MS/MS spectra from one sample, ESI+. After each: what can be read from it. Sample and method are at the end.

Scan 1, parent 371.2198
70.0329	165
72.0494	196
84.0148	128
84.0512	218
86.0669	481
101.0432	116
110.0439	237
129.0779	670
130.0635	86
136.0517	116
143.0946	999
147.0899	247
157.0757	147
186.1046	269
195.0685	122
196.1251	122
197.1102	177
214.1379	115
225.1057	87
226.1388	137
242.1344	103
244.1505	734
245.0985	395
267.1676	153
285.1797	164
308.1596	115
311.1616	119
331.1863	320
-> By mass alone: 157.0757 C10H9N2+. tR 154 s.

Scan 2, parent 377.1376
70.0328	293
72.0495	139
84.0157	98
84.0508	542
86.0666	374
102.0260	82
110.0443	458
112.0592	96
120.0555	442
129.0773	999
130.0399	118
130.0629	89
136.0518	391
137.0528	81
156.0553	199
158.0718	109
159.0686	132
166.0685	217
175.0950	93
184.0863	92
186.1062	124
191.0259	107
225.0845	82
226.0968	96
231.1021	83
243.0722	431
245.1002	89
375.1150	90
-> By mass alone: 156.0553 C9H6N3+, 130.0399 C7H4N3+, 120.0555 C6H6N3+. tR 159 s.

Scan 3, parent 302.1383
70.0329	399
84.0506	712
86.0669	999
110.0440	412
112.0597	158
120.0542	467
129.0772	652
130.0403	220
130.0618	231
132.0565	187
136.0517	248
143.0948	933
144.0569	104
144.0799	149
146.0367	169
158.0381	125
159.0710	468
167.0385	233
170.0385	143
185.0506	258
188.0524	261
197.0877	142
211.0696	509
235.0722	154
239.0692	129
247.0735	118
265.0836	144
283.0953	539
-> By mass alone: 144.0799 C10H10N+. tR 161 s.

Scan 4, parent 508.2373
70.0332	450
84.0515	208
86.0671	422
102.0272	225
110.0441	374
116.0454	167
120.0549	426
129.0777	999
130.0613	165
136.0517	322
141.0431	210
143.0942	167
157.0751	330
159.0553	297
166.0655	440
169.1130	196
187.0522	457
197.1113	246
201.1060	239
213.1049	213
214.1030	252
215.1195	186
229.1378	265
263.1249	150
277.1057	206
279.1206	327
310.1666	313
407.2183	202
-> By mass alone: 120.0549 C6H6N3+. tR 163 s.

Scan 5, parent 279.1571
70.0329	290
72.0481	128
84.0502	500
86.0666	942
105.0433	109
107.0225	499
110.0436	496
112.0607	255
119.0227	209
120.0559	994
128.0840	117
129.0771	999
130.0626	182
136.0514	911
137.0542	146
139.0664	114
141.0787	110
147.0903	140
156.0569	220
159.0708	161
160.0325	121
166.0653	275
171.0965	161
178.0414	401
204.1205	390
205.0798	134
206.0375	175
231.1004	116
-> Not annotated. tR 164 s.

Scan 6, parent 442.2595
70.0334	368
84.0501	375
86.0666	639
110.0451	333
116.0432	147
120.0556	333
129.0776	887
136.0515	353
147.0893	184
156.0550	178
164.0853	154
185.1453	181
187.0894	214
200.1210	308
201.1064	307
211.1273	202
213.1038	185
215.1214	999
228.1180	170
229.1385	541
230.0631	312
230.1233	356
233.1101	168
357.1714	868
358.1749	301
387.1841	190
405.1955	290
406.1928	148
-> By mass alone: 156.0550 C9H6N3+, 120.0556 C6H6N3+. tR 165 s.

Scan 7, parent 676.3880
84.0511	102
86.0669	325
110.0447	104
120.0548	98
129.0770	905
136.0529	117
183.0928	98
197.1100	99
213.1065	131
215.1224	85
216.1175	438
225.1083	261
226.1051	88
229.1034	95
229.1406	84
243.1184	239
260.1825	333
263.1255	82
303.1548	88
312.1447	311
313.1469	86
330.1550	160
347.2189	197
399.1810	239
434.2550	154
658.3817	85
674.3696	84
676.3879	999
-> By mass alone: 120.0548 C6H6N3+. tR 171 s.

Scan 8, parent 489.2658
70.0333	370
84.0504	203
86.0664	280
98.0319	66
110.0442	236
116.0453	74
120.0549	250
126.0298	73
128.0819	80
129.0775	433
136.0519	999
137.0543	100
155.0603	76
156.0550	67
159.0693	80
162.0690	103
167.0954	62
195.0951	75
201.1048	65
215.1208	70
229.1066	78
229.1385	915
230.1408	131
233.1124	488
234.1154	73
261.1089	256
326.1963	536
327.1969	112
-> By mass alone: 156.0550 C9H6N3+, 120.0549 C6H6N3+. tR 172 s.

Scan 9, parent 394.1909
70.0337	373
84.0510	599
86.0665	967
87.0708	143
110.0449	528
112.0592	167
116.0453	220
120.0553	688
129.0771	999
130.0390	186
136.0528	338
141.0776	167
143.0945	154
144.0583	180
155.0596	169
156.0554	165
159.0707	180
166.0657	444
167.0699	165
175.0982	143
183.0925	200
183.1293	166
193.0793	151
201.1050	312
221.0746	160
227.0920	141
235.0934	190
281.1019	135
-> By mass alone: 156.0554 C9H6N3+, 120.0553 C6H6N3+. tR 172 s.

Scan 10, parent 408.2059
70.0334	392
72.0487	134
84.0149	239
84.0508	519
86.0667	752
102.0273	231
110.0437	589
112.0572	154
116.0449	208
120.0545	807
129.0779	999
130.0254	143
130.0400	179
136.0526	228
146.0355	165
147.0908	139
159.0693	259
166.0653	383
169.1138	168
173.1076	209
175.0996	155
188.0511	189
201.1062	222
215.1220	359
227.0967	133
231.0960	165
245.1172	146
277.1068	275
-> By mass alone: 173.1076 C11H13N2+, 147.0908 C9H11N2+. tR 174 s.

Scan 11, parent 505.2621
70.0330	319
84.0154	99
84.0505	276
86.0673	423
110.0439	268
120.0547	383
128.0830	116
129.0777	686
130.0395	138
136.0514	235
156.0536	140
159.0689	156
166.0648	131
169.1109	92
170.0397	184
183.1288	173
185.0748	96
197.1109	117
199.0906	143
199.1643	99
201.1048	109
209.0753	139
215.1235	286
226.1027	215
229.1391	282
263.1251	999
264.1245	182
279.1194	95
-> By mass alone: 130.0395 C7H4N3+. tR 178 s.

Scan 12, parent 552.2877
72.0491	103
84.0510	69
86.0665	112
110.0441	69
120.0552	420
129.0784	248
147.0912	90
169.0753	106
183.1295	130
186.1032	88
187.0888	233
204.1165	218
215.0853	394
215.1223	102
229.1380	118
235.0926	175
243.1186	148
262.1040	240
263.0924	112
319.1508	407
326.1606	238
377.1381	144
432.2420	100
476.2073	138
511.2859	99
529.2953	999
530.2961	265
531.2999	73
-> By mass alone: 147.0912 C9H11N2+, 120.0552 C6H6N3+. tR 179 s.

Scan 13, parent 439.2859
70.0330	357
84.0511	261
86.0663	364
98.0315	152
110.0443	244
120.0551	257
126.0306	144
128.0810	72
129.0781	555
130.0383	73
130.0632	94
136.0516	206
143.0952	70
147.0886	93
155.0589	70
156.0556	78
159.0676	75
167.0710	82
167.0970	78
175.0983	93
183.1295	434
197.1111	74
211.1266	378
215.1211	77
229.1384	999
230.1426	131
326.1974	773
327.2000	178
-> By mass alone: 167.0710 C9H11O3+, 156.0556 C9H6N3+, 120.0551 C6H6N3+. tR 179 s.

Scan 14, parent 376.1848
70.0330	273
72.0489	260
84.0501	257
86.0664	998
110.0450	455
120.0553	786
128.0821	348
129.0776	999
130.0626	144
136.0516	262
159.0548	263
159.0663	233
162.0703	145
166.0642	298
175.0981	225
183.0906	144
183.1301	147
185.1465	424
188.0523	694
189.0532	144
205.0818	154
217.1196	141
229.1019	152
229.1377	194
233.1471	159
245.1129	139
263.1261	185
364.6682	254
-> By mass alone: 120.0553 C6H6N3+. tR 181 s.

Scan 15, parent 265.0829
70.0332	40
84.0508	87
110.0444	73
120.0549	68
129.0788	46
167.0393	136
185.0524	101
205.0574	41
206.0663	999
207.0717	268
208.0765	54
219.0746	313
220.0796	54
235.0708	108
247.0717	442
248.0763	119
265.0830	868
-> Mass differences fit H2O to 247.0717, CH2O to 235.0708. By mass alone: 120.0549 C6H6N3+. tR 183 s.

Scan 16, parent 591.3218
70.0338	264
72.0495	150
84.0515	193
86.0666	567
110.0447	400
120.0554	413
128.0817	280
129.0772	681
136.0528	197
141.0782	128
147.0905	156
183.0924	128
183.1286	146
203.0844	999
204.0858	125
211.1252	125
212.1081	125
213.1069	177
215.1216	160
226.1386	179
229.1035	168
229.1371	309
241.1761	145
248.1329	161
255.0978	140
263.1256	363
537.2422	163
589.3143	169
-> By mass alone: 128.0817 C5H10N3O+, 120.0554 C6H6N3+. tR 184 s.

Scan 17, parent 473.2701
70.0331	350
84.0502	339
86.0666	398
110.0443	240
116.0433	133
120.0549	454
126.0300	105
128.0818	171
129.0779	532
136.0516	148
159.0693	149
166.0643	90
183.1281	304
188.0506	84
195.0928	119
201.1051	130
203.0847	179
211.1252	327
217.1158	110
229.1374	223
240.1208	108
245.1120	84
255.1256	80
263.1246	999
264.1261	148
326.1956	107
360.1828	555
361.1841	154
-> By mass alone: 128.0818 C5H10N3O+, 120.0549 C6H6N3+. tR 185 s.

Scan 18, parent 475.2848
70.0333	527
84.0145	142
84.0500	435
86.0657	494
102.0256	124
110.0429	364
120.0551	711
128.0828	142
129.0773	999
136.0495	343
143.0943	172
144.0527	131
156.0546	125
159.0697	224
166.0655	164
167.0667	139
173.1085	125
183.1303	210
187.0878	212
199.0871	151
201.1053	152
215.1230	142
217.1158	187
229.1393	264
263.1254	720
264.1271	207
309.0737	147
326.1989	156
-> By mass alone: 120.0551 C6H6N3+. tR 192 s.

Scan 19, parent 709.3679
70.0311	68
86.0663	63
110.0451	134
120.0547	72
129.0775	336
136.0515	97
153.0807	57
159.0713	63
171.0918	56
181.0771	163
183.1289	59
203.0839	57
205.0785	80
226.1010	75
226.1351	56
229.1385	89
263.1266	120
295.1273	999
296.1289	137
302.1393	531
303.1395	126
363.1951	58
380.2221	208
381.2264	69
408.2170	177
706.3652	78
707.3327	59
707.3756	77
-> By mass alone: 171.0918 C11H11N2+, 120.0547 C6H6N3+. tR 193 s.

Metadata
Acquired on: impact HD
Study design: Amycolatopsis sp. AA4 was grown on ISP2 agar and extracted to profile its metabolites by LC-MS/MS. Culture extracts are run alongside uninoculated medium controls, analysis blanks and pooled QC samples.
Run details: method: C18 reversed phase, positive ESI, Q-TOF (impact HD); run type: medium control; extract: 50% methanol in water; medium: ISP2 agar
Project: Amycolatopsis sp AA4 - small dataset
MassIVE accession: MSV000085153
